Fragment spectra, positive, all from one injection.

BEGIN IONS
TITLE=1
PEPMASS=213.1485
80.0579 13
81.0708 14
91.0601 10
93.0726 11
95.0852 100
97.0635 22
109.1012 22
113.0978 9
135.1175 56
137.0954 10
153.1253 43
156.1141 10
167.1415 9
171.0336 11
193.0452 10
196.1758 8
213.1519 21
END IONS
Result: Ion formula C12H21O3+; adduct and structure open. A better scan would help confirm this. Eluted at 192 s.
Candidates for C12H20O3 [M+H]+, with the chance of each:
  CC(=O)OC1CC2(C)CCC1C(C)(C)O2: 7%
  CC(=O)OC12CC(C)CCC1(C(C)C)O2: 6%
  Vulgarole, CC(=O)OC1C(O)C2CCC1(C)C2(C)C: 4%
  2-Acetoxy-1,8-cineole, (+)-endo-, CC(=O)OC1CC2CCC1(C)OC2(C)C: 4%
  other: 79%

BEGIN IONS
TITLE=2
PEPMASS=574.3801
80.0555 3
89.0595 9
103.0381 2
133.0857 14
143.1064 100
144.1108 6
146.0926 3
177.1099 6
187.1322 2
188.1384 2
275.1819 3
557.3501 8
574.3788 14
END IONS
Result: [M+NH4]+ of C26H52O12; best candidate, uncertain: CCCCCC(=O)OCCOCCOCCOCCOCCOCCOCCOCCOCCOCCO. Class: Fatty Acyls. A better scan would help confirm this. Eluted at 192 s.
Candidates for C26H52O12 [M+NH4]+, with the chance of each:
  CCCCCC(=O)OCCOCCOCCOCCOCCOCCOCCOCCOCCOCCO: 65%
  CCC(C)(C)C(=O)OCCOCCOCCOCCOCCOCCOCCOCCOCCOCCO: 3%
  other: 32%

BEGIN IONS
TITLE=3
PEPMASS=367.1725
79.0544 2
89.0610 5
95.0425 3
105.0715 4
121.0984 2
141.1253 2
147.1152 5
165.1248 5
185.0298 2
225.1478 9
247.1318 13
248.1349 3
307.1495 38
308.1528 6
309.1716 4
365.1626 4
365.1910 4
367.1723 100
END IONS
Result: Peaks explained: 225.1478 C13H21O3+, 165.1248 C9H18NaO+, 79.0544 C6H7+. Ion formula probably C17H28NaO7+. Eluted at 195 s.

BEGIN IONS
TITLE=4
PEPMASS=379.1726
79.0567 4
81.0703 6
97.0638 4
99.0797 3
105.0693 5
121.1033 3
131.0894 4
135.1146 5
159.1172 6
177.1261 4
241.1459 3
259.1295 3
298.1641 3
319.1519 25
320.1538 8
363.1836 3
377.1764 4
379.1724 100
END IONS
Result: Assigned ions: 319.1519 C16H24NaO5+, 177.1261 C10H18NaO+, 159.1172 C12H15+, 105.0693 C8H9+, 99.0797 C6H11O+, 81.0703 C6H9+. Ion formula probably C18H28NaO7+. Eluted at 198 s.

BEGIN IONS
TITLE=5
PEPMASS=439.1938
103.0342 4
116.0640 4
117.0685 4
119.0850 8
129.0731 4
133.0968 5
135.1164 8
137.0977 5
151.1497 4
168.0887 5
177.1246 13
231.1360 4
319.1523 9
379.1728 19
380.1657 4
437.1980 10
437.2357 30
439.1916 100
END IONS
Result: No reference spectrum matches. No formula scored well. Precursor loses C2H4O2 to 379.1728. Fragments with one fitting formula: 135.1164 C10H15+, 133.0968 C5H13N2O2+. Eluted at 198 s.

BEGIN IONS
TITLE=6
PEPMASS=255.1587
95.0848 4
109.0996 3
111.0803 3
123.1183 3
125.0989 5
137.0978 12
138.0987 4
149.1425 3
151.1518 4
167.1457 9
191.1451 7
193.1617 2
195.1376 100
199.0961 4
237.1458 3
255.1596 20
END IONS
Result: Ion formula probably C14H23O4+. A better scan would help confirm this. Eluted at 199 s.

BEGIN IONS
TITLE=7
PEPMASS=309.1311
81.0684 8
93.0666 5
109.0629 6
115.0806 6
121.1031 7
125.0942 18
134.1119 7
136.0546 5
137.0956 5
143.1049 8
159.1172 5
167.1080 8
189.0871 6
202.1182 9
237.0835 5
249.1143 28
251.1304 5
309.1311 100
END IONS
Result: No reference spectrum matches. No formula scored well. Fragments with one fitting formula: 159.1172 C12H15+. Eluted at 199 s.

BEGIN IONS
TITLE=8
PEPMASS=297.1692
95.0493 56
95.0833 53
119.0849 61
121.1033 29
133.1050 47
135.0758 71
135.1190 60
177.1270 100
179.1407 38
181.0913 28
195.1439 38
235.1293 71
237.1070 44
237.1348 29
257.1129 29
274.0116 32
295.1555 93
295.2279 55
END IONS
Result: Assigned ions: 177.1270 C12H17O+, 119.0849 C9H11+, 95.0493 C6H7O+. Ion formula probably C16H25O5+. Eluted at 199 s.

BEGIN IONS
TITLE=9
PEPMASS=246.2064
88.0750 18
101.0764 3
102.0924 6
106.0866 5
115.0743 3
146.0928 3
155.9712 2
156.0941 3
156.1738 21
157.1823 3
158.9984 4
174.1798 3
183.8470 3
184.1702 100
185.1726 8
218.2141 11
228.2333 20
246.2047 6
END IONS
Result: Ion formula probably C13H28NO3+. Another ion of the same compound would help confirm this. Eluted at 200 s.

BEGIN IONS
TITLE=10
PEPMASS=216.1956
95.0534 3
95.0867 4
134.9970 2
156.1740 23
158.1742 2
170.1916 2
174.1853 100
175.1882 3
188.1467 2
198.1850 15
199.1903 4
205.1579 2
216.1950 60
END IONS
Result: Ion C12H26NO2+, likely [M+H]+ of C12H25NO2; structure open. A better scan would help confirm this. Eluted at 201 s.
Candidates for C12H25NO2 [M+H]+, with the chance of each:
  CC(=O)NCCCCCCCCCCO (in silico): 13%
  CCCCCCCCN(CCO)C(C)=O (in silico): 4%
  other: 83%

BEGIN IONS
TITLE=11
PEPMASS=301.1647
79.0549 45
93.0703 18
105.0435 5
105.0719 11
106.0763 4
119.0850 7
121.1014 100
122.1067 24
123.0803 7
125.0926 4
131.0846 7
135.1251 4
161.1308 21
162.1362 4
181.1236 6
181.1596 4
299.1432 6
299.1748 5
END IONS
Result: Ion C15H25O6+, likely [M+H]+ of C15H24O6; structure open. A better scan would help confirm this. Eluted at 202 s.

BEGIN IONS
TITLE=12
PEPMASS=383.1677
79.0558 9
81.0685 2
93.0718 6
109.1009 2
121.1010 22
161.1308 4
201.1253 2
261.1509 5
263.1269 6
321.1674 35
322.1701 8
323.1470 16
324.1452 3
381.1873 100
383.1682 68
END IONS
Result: Fragment formulas: 323.1470 C15H24NaO6+, 321.1674 C16H26NaO5+, 121.1010 C9H13+. Ion C17H28NaO8+, likely [M+Na]+ of C17H28O8; structure open. Eluted at 202 s.

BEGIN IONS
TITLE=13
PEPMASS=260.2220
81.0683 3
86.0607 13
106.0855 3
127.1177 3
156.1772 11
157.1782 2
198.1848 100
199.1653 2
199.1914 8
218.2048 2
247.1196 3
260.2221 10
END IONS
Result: [M+H]+ of C14H29NO3; best candidate, uncertain: N-[2-(2-hydroxyethoxy)ethyl]decanamide, CCCCCCCCCC(=O)NCCOCCO. A better scan would help confirm this. Eluted at 204 s.
Candidates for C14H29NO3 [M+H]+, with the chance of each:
  N-[2-(2-hydroxyethoxy)ethyl]decanamide, CCCCCCCCCC(=O)NCCOCCO: 50%
  other: 50%

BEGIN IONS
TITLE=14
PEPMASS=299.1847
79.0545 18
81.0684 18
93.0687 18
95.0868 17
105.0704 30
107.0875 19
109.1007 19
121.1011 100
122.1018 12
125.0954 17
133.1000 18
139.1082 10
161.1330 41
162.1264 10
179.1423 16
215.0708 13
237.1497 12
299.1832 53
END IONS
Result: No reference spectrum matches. Ranked ion formulas (unconfirmed): C16H27O5+ 0.14. Fragments with one fitting formula: 161.1330 C12H17+, 121.1011 C9H13+, 105.0704 C8H9+, 79.0545 C6H7+. Eluted at 204 s.

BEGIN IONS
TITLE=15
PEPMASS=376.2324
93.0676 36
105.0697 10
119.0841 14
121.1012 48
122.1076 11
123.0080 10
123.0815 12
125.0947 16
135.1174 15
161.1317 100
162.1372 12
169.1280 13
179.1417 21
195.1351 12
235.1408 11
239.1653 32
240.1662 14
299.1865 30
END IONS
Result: Ion formula probably C18H34NO7+. A better scan would help confirm this. Eluted at 204 s.

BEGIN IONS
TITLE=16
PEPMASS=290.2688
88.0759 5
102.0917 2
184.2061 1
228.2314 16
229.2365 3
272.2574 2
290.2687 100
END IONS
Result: Fragments: 102.0917 C5H12NO+, 88.0759 C4H10NO+. Ion C16H36NO3+, likely [M+H]+ of C16H35NO3; structure open. Eluted at 205 s.

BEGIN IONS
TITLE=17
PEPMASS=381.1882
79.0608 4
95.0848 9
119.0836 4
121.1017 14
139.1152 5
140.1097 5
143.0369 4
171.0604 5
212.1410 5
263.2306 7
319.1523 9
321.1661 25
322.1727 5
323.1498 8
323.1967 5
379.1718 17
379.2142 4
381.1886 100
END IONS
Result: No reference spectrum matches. No formula scored well. Fragments with one fitting formula: 121.1017 C9H13+. Eluted at 206 s.

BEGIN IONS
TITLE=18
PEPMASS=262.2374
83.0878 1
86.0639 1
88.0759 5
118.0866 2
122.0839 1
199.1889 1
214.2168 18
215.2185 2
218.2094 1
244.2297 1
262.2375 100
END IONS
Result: Assigned ions: 214.2168 C13H28NO+, 88.0759 C4H10NO+. Ion C14H32NO3+, likely [M+H]+ of C14H31NO3; structure open. Eluted at 206 s.
Candidates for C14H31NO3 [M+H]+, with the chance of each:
  N,N-bis(2-hydroxyethyl)decan-1-amine oxide, CCCCCCCCCC[N+]([O-])(CCO)CCO: 35%
  other: 65%

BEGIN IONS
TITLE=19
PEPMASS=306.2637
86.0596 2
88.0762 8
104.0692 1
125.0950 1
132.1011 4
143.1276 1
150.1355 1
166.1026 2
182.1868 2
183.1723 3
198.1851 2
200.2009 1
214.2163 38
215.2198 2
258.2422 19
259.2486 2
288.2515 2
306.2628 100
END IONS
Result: Ion formula probably C16H36NO4+. A better scan would help confirm this. Eluted at 207 s.

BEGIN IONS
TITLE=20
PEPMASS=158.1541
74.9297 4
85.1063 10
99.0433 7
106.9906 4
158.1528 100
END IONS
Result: Ion formula probably C9H20NO+. Eluted at 209 s.

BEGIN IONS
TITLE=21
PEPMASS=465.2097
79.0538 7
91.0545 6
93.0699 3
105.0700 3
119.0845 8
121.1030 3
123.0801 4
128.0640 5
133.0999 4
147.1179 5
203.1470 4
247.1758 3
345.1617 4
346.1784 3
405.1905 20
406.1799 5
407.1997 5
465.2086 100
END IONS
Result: Fragment formulas: 405.1905 C22H29O7+, 79.0538 C6H7+. Ion formula C22H34NaO9+; adduct and structure open. Eluted at 209 s.

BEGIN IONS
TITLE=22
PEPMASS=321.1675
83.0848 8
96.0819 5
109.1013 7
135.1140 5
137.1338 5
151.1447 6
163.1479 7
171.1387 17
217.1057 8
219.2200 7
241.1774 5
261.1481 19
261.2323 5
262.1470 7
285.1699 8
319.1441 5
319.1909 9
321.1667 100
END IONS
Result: Assigned ions: 285.1699 C15H25O5+, 261.1481 C16H21O3+, 217.1057 C8H18NaO5+, 171.1387 C10H19O2+. Ion formula probably C16H26NaO5+. Eluted at 210 s.

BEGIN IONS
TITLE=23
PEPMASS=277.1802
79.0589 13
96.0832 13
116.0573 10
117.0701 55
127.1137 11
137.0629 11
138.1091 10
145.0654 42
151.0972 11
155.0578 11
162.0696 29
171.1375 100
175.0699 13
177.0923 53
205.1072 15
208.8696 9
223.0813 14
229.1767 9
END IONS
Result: Main product ions: 171.1375 C10H19O2+, 117.0701 C9H9+. Ion formula C17H25O3+; adduct and structure open. Eluted at 211 s.
Candidates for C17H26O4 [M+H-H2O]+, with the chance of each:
  6-Gingerol, CCCCCC(O)CC(=O)CCc1ccc(O)c(OC)c1: 42%
  other: 58%

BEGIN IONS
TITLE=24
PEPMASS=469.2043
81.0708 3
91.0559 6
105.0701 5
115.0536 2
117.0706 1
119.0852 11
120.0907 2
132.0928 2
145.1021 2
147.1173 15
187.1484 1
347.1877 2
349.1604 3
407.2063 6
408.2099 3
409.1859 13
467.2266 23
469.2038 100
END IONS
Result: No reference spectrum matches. No formula scored well. Fragments with one fitting formula: 147.1173 C11H15+, 119.0852 C9H11+, 105.0701 C8H9+. Eluted at 212 s.

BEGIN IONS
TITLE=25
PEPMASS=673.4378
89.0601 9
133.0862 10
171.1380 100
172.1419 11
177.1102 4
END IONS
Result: Main product ions: 171.1380 C10H19O2+, 133.0862 C6H13O3+, 89.0601 C4H9O2+. [M+H]+ of C32H64O14; best candidate, uncertain: CCCCCCCC(=O)OCCOCCOCCOCCOCCOCCOCCOCCOCCOCCOCCOCCO. Class: Fatty Acyls. Eluted at 224 s.
Candidates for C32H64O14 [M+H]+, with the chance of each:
  CCCCCCCC(=O)OCCOCCOCCOCCOCCOCCOCCOCCOCCOCCOCCOCCO: 69%
  CCCCC(CC)C(=O)OCCOCCOCCOCCOCCOCCOCCOCCOCCOCCOCCOCCO: 8%
  other: 23%

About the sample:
Sample origin: Homo sapiens
MS platform: maXis
Method: maXis QTOF LC-MS
Data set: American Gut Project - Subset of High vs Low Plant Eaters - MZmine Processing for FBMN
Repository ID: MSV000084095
